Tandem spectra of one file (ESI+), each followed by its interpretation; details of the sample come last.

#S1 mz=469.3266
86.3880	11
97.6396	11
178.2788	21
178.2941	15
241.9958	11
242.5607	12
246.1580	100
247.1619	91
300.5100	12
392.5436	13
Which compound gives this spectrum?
Ion formula C28H46NaO4+; adduct and structure open. Another ion of the same compound would help confirm this. Some main peaks are unassigned, so the spectrum may be mixed. Retention time: 13.9 min.

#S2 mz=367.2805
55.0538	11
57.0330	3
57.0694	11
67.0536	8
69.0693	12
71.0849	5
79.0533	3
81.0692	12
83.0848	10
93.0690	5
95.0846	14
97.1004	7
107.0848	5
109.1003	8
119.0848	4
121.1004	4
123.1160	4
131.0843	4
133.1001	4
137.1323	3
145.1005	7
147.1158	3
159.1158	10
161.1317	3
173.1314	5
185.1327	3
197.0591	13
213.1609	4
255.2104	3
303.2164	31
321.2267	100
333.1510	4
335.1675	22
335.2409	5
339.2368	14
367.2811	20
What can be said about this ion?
Best ion formula, uncertain: C20H40NaO4+. Another ion of the same compound would help confirm this. Some main peaks are unassigned, so the spectrum may be mixed. Retention time: 13.9 min.

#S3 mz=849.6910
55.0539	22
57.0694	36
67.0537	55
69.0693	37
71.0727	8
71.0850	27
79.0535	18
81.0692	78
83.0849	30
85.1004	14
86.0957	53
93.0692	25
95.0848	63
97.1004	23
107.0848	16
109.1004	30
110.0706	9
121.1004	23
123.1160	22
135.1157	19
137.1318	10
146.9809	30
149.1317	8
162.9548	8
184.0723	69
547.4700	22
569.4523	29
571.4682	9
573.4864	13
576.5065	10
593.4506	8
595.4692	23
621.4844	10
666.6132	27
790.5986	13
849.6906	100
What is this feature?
Fragments with one fitting formula: 149.1317 C11H17+, 137.1318 C10H17+, 135.1157 C10H15+, 123.1160 C9H15+, 121.1004 C9H13+, 110.0706 C5H8N3+, 109.1004 C8H13+, 107.0848 C8H11+, 97.1004 C7H13+, 95.0848 C7H11+, 93.0692 C7H9+, 86.0957 C5H12N+, 85.1004 C6H13+, 83.0849 C6H11+, 81.0692 C6H9+, 79.0535 C6H7+, 71.0850 C5H11+, 69.0693 C5H9+, 67.0537 C5H7+, 57.0694 C4H9+, 55.0539 C4H7+. Retention time: 13.9 min.

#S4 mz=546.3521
55.0538	19	C4H7+
57.0695	40	C4H9+
67.0537	50	C5H7+
69.0694	40	C5H9+
71.0850	28	C5H11+
79.0536	13	C6H7+
81.0693	61	C6H9+
83.0849	31	C6H11+
85.1004	16	C6H13+
86.0958	18	C5H12N+
93.0693	18	C7H9+
95.0848	70	C7H11+
97.0640	6	C6H9O+
97.1004	24	C7H13+
99.0800	4	C6H11O+
104.1063	100	C5H14NO+
105.1096	22
107.0849	12	C8H11+
109.1004	35	C8H13+
111.1162	10	C8H15+
119.0847	6	C9H11+
121.1003	22	C9H13+
123.1161	22	C9H15+
133.1002	6	C10H13+
135.1161	15	C10H15+
137.1316	9	C10H17+
146.9809	19	C2H5NaO4P+
147.1162	4	C11H15+
149.1315	8	C11H17+
184.0724	19
185.0761	4
211.2050	6	C14H27O+
263.2348	6	C18H31O+
342.3083	12
487.2776	7	C23H45NaO7P+ (C3H9N lost)
488.2813	48
Which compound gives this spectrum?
Ion C26H54NNaO7P+, likely [M+Na]+ of C26H54NO7P; structure open. Likely class: Glycerophospholipids. Retention time: 13.9 min.

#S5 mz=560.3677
57.0695	3
60.0805	2
67.0537	2
69.0695	3
71.0850	3
81.0690	2
86.0956	19	C5H12N+
95.0849	3
104.1061	100	C5H14NO+
146.9807	21	C2H5NaO4P+
184.0722	3
355.3192	10	C22H43O3+
501.2932	43	C24H47NaO7P+ (C3H9N lost)
Which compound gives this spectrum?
A weak lead: LPC 19:0, C27H56NO7P, [M+Na]+. Retention time: 13.9 min.

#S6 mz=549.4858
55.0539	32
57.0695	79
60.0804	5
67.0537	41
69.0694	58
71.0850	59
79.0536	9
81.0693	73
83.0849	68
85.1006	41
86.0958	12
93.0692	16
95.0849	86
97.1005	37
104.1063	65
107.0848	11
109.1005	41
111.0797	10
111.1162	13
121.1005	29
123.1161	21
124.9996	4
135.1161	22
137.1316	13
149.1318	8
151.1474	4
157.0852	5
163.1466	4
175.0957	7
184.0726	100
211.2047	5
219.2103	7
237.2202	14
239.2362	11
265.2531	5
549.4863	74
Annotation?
Fragments with one fitting formula: 157.0852 C8H13O3+, 149.1318 C11H17+, 137.1316 C10H17+, 135.1161 C10H15+, 123.1161 C9H15+, 121.1005 C9H13+, 111.1162 C8H15+, 111.0797 C7H11O+, 109.1005 C8H13+, 107.0848 C8H11+, 104.1063 C5H14NO+, 97.1005 C7H13+, 95.0849 C7H11+, 93.0692 C7H9+, 86.0958 C5H12N+, 85.1006 C6H13+, 83.0849 C6H11+, 81.0693 C6H9+, 79.0536 C6H7+, 71.0850 C5H11+, 69.0694 C5H9+, 67.0537 C5H7+, 60.0804 C3H10N+, 57.0695 C4H9+, 55.0539 C4H7+. Retention time: 13.9 min.

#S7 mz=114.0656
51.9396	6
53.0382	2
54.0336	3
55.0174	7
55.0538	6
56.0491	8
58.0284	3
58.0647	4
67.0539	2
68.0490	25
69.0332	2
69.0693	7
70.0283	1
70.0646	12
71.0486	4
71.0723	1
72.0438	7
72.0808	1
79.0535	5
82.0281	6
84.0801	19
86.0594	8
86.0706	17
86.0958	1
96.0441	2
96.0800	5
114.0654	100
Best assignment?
Ion C4H8N3O+, likely [M+H]+ of C4H7N3O; structure open. Retention time: 13.9 min.

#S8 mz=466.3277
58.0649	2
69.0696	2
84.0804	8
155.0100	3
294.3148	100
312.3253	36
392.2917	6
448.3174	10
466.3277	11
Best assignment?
Ion formula C23H49NO6P+; adduct and structure open. Retention time: 13.9 min.

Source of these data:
Species: Homo sapiens
Mass spectrometer: Orbitrap Fusion Lumos
Study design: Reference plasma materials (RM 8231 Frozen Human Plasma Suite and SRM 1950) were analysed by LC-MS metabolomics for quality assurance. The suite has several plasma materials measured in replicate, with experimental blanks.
Sample metadata: method: C18 HSS T3, positive mode; material: plasma (NIST SRM 1950); extract: cold ethanol protein precipitation
Data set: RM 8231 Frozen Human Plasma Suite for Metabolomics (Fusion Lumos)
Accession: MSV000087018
